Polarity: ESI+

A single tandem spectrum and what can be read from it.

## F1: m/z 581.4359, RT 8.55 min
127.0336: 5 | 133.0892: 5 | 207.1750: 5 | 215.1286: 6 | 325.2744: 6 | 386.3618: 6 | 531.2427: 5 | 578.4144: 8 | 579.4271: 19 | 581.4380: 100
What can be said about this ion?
Not annotated.
